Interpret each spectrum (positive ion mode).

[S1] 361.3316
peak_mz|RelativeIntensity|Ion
89.0598|1.00|
85.1013|0.37|C6H13+
151.0966|0.34|C6H15O4+
133.0861|0.18|
95.0856|0.06|C7H11+
122.9787|0.06|
81.0700|0.06|C6H9+
97.1013|0.05|C7H13+
107.0704|0.05|C4H11O3+
104.9680|0.05|
83.0858|0.05|C6H11+
99.1167|0.05|C7H15+
Result: [M+H]+ of C21H44O4; probably 2-[2-(2-pentadecoxyethoxy)ethoxy]ethanol, CCCCCCCCCCCCCCCOCCOCCOCCO or a near isomer. Class: Organooxygen compounds. tR 11.6 min.
Candidates for C21H44O4 [M+H]+, with the chance of each: 2-[2-(2-pentadecoxyethoxy)ethoxy]ethanol, CCCCCCCCCCCCCCCOCCOCCOCCO 0.73; something else 0.27

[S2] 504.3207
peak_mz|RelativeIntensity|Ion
89.0597|1.00|C4H9O2+
407.3364|0.97|C22H47O6+ (loss of H3NO3S)
133.0858|0.56|C6H13O3+
239.1488|0.26|C10H23O6+
85.1011|0.19|C6H13+
177.1123|0.13|C8H17O4+
257.2479|0.10|C16H33O2+
97.1012|0.08|C7H13+
83.0857|0.05|C6H11+
109.1011|0.04|C8H13+
95.0853|0.04|C7H11+
Result: [M+NH4]+ of C22H46O9S; probably C12-alkyl-5-ethoxy-sulfate, CCCCCCCCCCCCOCCOCCOCCOCCOCCOS(=O)(=O)O or a near isomer. Class: Organic sulfuric acids and derivatives. tR 11.8 min.
Candidates for C22H46O9S [M+NH4]+, with the chance of each: C12-alkyl-5-ethoxy-sulfate, CCCCCCCCCCCCOCCOCCOCCOCCOCCOS(=O)(=O)O 0.74; something else 0.26

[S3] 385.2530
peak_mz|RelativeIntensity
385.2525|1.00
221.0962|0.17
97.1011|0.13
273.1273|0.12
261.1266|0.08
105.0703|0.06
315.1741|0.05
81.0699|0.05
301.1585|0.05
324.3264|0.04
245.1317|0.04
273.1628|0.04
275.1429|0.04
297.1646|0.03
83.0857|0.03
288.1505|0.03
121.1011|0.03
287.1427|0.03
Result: Candidate ion formulas, none certain: C28H33O+ (91% of fragment height). If C28H33O+: main product ions: 315.1741 C23H23O+, 301.1585 C22H21O+, 297.1646 C23H21+, 287.1427 C21H19O+, 275.1429 C20H19O+, 273.1273 C20H17O+, 261.1266 C19H17O+, 245.1317 C19H17+, 221.0962 C16H13O+, 121.1011 C9H13+, 105.0703 C8H9+, 97.1011 C7H13+, 83.0857 C6H11+, 81.0699 C6H9+. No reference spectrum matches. tR 11.7 min.

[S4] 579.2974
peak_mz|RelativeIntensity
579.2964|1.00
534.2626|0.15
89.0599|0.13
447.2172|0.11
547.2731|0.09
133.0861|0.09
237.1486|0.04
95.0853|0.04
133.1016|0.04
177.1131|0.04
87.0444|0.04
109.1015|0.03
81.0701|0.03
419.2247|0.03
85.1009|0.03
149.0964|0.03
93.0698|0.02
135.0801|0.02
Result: Fragments with one fitting formula: 149.0964 C10H13O+, 135.0801 C9H11O+, 133.1016 C10H13+, 133.0861 C6H13O3+, 109.1015 C8H13+, 95.0853 C7H11+, 93.0698 C7H9+, 89.0599 C4H9O2+, 87.0444 C4H7O2+, 85.1009 C6H13+, 81.0701 C6H9+. Commonly read as 133.0861 (polyethylene glycol unit), 89.0599 (polyethylene glycol unit), though other structures fit. No formula scored well. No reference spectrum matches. tR 11.7 min.

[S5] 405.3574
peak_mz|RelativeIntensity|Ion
89.0598|1.00|
133.0858|0.45|
289.2166|0.37|
195.1227|0.29|C8H19O5+
85.1012|0.17|C6H13+
151.0964|0.08|C6H15O4+
81.0701|0.07|C6H9+
405.3525|0.07|
95.0856|0.07|C7H11+
85.0649|0.07|C5H9O+
177.1117|0.06|
107.0703|0.06|C4H11O3+
83.0856|0.06|C6H11+
97.1013|0.05|C7H13+
159.1161|0.04|C12H15+
Result: C23H49O5+; most likely C23H48O5 as [M+H]+. No structure assigned. Class: Organooxygen compounds. tR 11.6 min.
Candidates for C23H48O5 [M+H]+, with the chance of each: 2-[2-[2-(2-pentadecoxyethoxy)ethoxy]ethoxy]ethanol, CCCCCCCCCCCCCCCOCCOCCOCCOCCO 0.44; CC(C)CCCC(C)CCCC(C)CCOCCOCCOCCOCCO 0.06; something else 0.50

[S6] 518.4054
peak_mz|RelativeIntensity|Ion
313.2736|1.00|C19H37O3+
483.3678|0.81|C28H51O6+ (loss of H2O + NH3)
245.1382|0.38|C12H21O5+
83.0856|0.35|C6H11+
189.1121|0.29|C9H17O4+
111.0805|0.27|C7H11O+
95.0856|0.19|C7H11+
157.0861|0.17|C8H13O3+
139.0755|0.15|C8H11O2+
213.1123|0.14|C11H17O4+
175.0964|0.13|C8H15O4+
81.0700|0.11|C6H9+
109.1012|0.09|C8H13+
85.1012|0.08|C6H13+
97.1010|0.05|C7H13+
143.1068|0.05|C8H15O2+
123.1171|0.05|C9H15+
93.0701|0.04|C7H9+
Result: Best ion formula, uncertain: C28H56NO7+. tR 11.8 min.

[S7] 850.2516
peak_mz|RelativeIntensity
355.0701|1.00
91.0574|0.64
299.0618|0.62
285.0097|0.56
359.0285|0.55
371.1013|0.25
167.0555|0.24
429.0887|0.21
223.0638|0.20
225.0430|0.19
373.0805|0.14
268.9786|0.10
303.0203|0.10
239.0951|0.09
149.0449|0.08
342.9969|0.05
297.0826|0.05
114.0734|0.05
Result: Reads as siloxane background ion. tR 11.7 min.

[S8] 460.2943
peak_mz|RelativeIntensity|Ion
363.3105|1.00|C20H43O5+ (loss of H3NO3S)
89.0598|0.81|C4H9O2+
195.1226|0.37|C8H19O5+
133.0859|0.35|C6H13O3+
85.1013|0.16|C6H13+
177.1121|0.11|C8H17O4+
107.0702|0.07|C4H11O3+
152.0710|0.05|C8H10NO2+
151.0963|0.05|C6H15O4+
Result: [M+NH4]+ of C20H42O8S; probably CCCCCCCCCCCCOCCOCCOCCOCCOS(=O)(=O)O or a near isomer. Class: Organic sulfuric acids and derivatives. tR 11.7 min.
Candidates for C20H42O8S [M+NH4]+, with the chance of each: CCCCCCCCCCCCOCCOCCOCCOCCOS(=O)(=O)O 0.75; something else 0.25

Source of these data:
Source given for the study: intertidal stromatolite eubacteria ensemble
MS platform: Q Exactive
Study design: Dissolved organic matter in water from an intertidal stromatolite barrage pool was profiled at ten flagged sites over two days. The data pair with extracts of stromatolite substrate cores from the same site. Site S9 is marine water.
Material: pool water (dissolved organic matter)
Site: S9
Setting: marine water
Method: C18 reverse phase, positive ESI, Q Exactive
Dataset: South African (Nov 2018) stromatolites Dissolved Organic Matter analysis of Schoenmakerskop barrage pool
